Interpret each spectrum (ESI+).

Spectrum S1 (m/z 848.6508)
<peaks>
146.9849 [5]
184.0736 [100]
185.0781 [7]
787.5545 [4]
788.5692 [4]
789.5798 [15] <C47H82O7P+ (loss of C3H9N)>
790.5854 [6]
791.5927 [5] <C47H84O7P+ (loss of C3H7N)>
846.6337 [4]
848.6555 [17] <C50H91NO7P+ (precursor)>
</peaks>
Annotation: A weak lead: PC O-42:6, C50H90NO7P, [M+H]+. This scan alone may not settle the call. Observed at 11.7 min.

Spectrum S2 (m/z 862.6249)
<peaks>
184.0729 [26]
264.2679 [89] <C18H34N+>
265.2720 [19]
282.2775 [13] <C18H36NO+>
502.4982 [26] <C34H64NO+>
520.5092 [100] <C34H66NO2+>
521.5121 [39]
522.5175 [12]
540.5329 [15] <C34H70NO3+>
844.6118 [19] <C46H86NO12+ (loss of H2O)>
</peaks>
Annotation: A weak lead: Hex2Cer 34:1;O2, C46H87NO13, [M+H]+. Observed at 11.7 min.

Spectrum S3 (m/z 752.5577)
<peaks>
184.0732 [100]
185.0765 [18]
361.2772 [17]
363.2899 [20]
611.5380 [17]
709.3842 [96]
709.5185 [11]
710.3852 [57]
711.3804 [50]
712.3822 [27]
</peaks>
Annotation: Ion formula probably C43H79NO7P+. Much of the strong signal is not assigned to this ion. Observed at 11.8 min.

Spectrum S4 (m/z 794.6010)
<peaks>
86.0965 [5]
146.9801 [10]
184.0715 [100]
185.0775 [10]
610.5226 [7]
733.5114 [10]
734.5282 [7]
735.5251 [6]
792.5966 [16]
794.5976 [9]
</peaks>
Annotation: Composition C46H85NO7P+; not identified further. This scan alone may not settle the call. Observed at 11.9 min.

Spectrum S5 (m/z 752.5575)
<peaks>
184.0733 [100]
185.0783 [14]
186.0793 [13]
361.2685 [48]
363.2889 [39] <C23H39O3+>
389.3074 [12] <C28H39N+•>
611.5345 [27]
612.5452 [11] <C37H75NO3P+>
613.5492 [15]
752.5594 [17] <C43H79NO7P+ (precursor)>
</peaks>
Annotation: Ion formula probably C43H79NO7P+. Class: Glycerophospholipids. Observed at 12.0 min.

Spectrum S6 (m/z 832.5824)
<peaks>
146.9818 [12] <C2H5NaO4P+>
184.0737 [100]
647.5009 [8]
648.4982 [5]
649.5154 [29]
650.5223 [7] <C37H74NNaO4P+>
773.5088 [28] <C43H75NaO8P+ (loss of C3H9N)>
774.5119 [12]
830.5685 [10]
832.5862 [31] <C46H84NNaO8P+ (precursor)>
</peaks>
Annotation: Ion formula probably C46H84NNaO8P+. Class: Glycerophospholipids. Observed at 12.0 min.

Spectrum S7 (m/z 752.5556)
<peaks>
120.9665 [8]
184.0726 [100]
185.0768 [21]
186.0781 [15]
361.2730 [17] <C23H37O3+>
363.2890 [11] <C23H39O3+>
611.5361 [8] <C41H71O3+>
694.5108 [8]
695.5311 [8]
752.5549 [10] <C43H79NO7P+ (precursor)>
</peaks>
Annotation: Ion formula probably C43H79NO7P+. Class: Glycerophospholipids. Observed at 12.0 min.

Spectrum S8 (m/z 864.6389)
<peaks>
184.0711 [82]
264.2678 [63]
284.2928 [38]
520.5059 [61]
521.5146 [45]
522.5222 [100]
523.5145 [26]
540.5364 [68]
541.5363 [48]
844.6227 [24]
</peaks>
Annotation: Losses from the precursor: C12H20O10 to 540.5364. Observed at 12.0 min.

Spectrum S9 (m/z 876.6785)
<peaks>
184.0731 [100]
185.0756 [4]
264.2726 [6]
534.5209 [12] <C35H68NO2+>
535.5298 [4]
815.5834 [5]
817.6171 [4]
819.6203 [5] <C49H88O7P+ (loss of C3H7N)>
874.6677 [8]
876.6887 [11] <C52H95NO7P+ (precursor)>
</peaks>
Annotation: Probably PC O-44:6, C52H94NO7P, as [M+H]+. This scan alone may not settle the call. Observed at 12.1 min.

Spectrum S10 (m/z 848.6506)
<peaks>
146.9808 [12]
184.0723 [100]
425.2439 [3]
643.6000 [7] <C43H79O3+>
787.5395 [4]
789.5848 [10]
844.6066 [9]
845.6244 [3]
846.6269 [9]
848.6463 [25] <C50H91NO7P+ (precursor)>
</peaks>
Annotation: C50H91NO7P+; most likely C50H90NO7P as [M+H]+. No structure assigned. Class: Glycerophospholipids. Observed at 12.1 min.

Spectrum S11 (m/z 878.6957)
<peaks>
184.0730 [100]
185.0747 [6]
264.2682 [6] <C18H34N+>
516.5132 [6] <C35H66NO+>
534.5169 [10]
808.5842 [5]
817.6192 [7]
819.6179 [12]
876.6805 [13]
878.6840 [16]
</peaks>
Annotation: C52H97NO7P+; most likely C52H96NO7P as [M+H]+. No structure assigned. Class: Glycerophospholipids. Observed at 12.1 min.

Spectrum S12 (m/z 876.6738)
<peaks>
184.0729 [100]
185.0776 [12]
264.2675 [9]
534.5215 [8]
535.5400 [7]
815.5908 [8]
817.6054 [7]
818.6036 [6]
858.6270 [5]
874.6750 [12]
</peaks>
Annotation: A weak lead: PC O-44:7, C52H92NO7P, [M+H]+. What was isolated is the M+2 isotope of that ion. Observed at 12.1 min.

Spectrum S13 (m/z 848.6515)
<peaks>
146.9797 [9]
184.0736 [100]
185.0745 [8]
646.6088 [6] <C42H80NO3+>
786.5494 [6]
789.5814 [11]
790.5870 [6]
844.6149 [12]
845.6172 [8]
846.6319 [13]
</peaks>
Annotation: Probably PC O-42:6, C50H90NO7P, as [M+H]+. Observed at 12.1 min.

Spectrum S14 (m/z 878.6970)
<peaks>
184.0729 [100]
185.0703 [6]
264.2654 [9]
265.2701 [5]
534.5237 [11] <C35H68NO2+>
808.5877 [5]
817.6093 [9]
875.6546 [7]
876.6774 [18]
878.6844 [23]
</peaks>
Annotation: C52H97NO7P+; most likely C52H96NO7P as [M+H]+. No structure assigned. Class: Glycerophospholipids. Observed at 12.2 min.

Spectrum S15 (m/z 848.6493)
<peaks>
184.0727 [100]
785.5380 [6]
786.5403 [6]
787.5573 [4]
789.5795 [13] <C47H82O7P+ (loss of C3H9N)>
790.5706 [9] <C46H81NO7P+ (loss of C4H10)>
791.5920 [6] <C47H84O7P+ (loss of C3H7N)>
792.5846 [5] <C46H83NO7P+ (loss of C4H8)>
846.6526 [9]
848.6567 [23]
</peaks>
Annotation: C50H91NO7P+; most likely C50H90NO7P as [M+H]+. No structure assigned. This scan alone may not settle the call. Observed at 12.2 min.

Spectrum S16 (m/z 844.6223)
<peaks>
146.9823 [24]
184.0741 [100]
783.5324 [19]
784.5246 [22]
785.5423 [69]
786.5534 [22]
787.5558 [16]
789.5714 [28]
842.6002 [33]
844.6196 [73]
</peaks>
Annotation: Ion formula probably C50H87NO7P+. This scan alone may not settle the call. Observed at 12.2 min.

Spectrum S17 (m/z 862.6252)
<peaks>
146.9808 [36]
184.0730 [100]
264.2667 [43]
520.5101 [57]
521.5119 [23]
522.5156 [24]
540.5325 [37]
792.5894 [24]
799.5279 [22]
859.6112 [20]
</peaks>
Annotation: Not annotated. Observed at 12.4 min.

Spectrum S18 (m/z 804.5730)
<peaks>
120.9659 [5]
146.9823 [20]
184.0725 [100]
185.0761 [11]
621.4880 [8] <C41H65O4+>
625.5172 [17]
745.4926 [9]
749.5104 [17]
801.6595 [7]
802.6628 [7]
</peaks>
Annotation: Ion formula probably C43H83NO10P+. Class: Glycerophospholipids. Observed at 12.4 min.
Chance of each structure for C43H83NO10P [M]+: C=CC(=O)OCCCCCCCCCCCCCCCC(=O)OC(COC(=O)CCCCCCCCCCCCCCC)COP(=O)(O)OCC[N+](C)(C)C (0.09) | other (0.91)

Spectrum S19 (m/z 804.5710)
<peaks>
146.9803 [17] <C3HNO6+•>
164.0079 [5]
184.0723 [100]
185.0746 [16]
603.5326 [5] <C39H71O4+>
621.4813 [5] <C34H70O7P+>
625.5273 [13]
745.4772 [8]
749.5093 [18]
802.5638 [5]
</peaks>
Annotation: C43H83NO10P+; most likely C43H82NO10P as [M+H]+. No structure assigned. Class: Glycerophospholipids. Observed at 12.4 min.

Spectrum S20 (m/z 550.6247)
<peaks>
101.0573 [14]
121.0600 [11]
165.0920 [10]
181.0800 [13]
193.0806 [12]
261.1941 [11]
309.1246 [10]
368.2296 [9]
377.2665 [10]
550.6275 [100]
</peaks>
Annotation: Ion formula probably C38H80N+. This scan alone may not settle the call. Observed at 12.5 min.

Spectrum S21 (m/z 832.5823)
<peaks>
146.9820 [14] <C2H5NaO4P+>
184.0732 [100]
649.5148 [14]
651.5217 [9]
766.5693 [7]
771.4870 [7]
773.5048 [22] <C43H75NaO8P+ (loss of C3H9N)>
774.5164 [7]
776.6055 [9]
832.5792 [23] <C46H84NNaO8P+ (precursor)>
</peaks>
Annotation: Ion formula probably C46H84NNaO8P+. Class: Glycerophospholipids. Observed at 12.6 min.

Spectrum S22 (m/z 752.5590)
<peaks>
146.9809 [19]
164.0087 [15]
184.0734 [100]
185.0785 [12]
363.2868 [15] <C23H39O3+>
571.5318 [10]
611.5365 [12] <C41H71O3+>
694.5167 [9] <C40H73NO6P+ (loss of C3H6O)>
750.5847 [12]
752.5504 [10] <C43H79NO7P+ (precursor)>
</peaks>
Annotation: Ion formula probably C43H79NO7P+. Class: Glycerophospholipids. Observed at 12.6 min.

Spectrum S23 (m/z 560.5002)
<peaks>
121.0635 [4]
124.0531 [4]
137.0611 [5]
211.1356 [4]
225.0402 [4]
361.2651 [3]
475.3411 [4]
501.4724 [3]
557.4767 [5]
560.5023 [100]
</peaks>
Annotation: Composition C34H67NNaO3+; not identified further. Another ion of the same compound would help confirm this. Observed at 12.7 min.

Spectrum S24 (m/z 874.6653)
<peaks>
184.0732 [100]
336.2165 [7] <C19H30NO4+>
749.5222 [7]
808.5753 [13]
813.5781 [12]
814.5562 [6]
815.5752 [11]
816.5911 [8] <C48H83NO7P+ (loss of C4H10)>
817.6046 [15]
874.6707 [18] <C52H93NO7P+ (precursor)>
</peaks>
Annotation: C52H93NO7P+; most likely C52H92NO7P as [M+H]+. No structure assigned. Class: Glycerophospholipids. Observed at 12.7 min.

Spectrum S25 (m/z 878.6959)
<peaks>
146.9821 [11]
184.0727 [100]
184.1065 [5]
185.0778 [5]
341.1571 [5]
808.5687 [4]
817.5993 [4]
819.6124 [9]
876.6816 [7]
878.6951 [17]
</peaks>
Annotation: Probably PC O-44:5, C52H96NO7P, as [M+H]+. Observed at 12.7 min.

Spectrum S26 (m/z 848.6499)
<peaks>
146.9820 [5] <C2H5NaO4P+>
184.0719 [100]
185.0744 [4]
309.1700 [4]
313.1640 [4]
782.5693 [5]
785.5306 [5]
789.5808 [11]
845.6191 [8]
846.6308 [8]
</peaks>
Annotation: Ion formula probably C48H92NNaO7P+. Class: Glycerophospholipids. This scan alone may not settle the call. Observed at 12.7 min.

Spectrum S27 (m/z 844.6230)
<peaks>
146.9827 [19]
184.0733 [100]
307.1450 [16] <C17H24O3P+>
309.1277 [14] <C23H17O+>
661.5436 [14]
663.5641 [14]
783.5255 [15]
785.5400 [63]
786.5459 [14]
842.6005 [25]
</peaks>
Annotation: Ion formula probably C50H87NO7P+. This scan alone may not settle the call. Observed at 12.7 min.

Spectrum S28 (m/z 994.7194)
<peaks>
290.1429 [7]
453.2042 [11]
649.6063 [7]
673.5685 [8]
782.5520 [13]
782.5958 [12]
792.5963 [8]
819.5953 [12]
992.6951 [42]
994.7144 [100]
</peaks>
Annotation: Ion formula probably C54H101NNaO13+. Another ion of the same compound would help confirm this. Observed at 12.7 min.

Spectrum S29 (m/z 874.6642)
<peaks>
184.0730 [100]
534.5220 [6] <C35H68NO2+>
808.5764 [7]
809.5920 [8]
813.5785 [9]
814.5859 [7]
815.5859 [10]
817.6028 [8]
872.6193 [7]
874.6668 [15] <C52H93NO7P+ (precursor)>
</peaks>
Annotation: Probably PC O-44:7, C52H92NO7P, as [M+H]+. Observed at 12.8 min.

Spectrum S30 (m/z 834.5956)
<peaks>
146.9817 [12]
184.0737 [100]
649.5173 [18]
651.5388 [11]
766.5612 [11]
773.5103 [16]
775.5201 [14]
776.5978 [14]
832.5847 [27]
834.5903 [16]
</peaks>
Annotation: Probably PC 40:6, C48H84NO8P, as [M+H]+. Observed at 12.8 min.

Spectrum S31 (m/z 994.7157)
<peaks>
369.1881 [5] <C17H30NaO7+>
517.2646 [6] <C25H41O11+>
683.4763 [5]
742.5798 [5]
769.5710 [4] <C43H79NO10+•>
782.5701 [14] <C42H81NNaO10+>
792.5797 [16]
898.6270 [4]
992.7082 [15]
994.7194 [100] <C54H101NNaO13+ (precursor)>
</peaks>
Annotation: Probably Hex2Cer 42:2;O2, C54H101NO13, as [M+Na]+. Another ion of the same compound would help confirm this. Observed at 12.9 min.

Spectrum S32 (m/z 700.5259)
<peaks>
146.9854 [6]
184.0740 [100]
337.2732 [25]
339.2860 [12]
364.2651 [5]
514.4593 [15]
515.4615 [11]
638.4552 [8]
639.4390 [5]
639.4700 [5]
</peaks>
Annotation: Ion formula probably C39H75NO7P+. Observed at 12.9 min.

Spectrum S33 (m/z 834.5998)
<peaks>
184.0733 [100]
185.0756 [13]
649.5062 [9]
651.5324 [8]
774.5132 [7]
776.5224 [8] <C44H75NO8P+ (loss of C4H10)>
776.5989 [9]
777.5933 [11]
832.5922 [13]
834.5969 [19]
</peaks>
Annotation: C48H85NO8P+; most likely C48H84NO8P as [M+H]+. No structure assigned. Class: Glycerophospholipids. Observed at 13.0 min.

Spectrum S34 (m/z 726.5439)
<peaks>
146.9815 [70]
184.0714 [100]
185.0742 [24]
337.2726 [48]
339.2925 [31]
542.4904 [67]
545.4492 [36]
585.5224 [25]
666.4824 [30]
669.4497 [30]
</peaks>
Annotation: Ion formula probably C41H77NO7P+. This scan alone may not settle the call. Observed at 13.0 min.

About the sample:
Sample origin: Homo sapiens
Mass spectrometer: maXis
Method: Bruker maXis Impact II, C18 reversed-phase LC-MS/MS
Extract: ethyl acetate and methanol
Material: sputum
Clinical group: cystic fibrosis
Title: Longitudinal CF Sputum Samples
Accession: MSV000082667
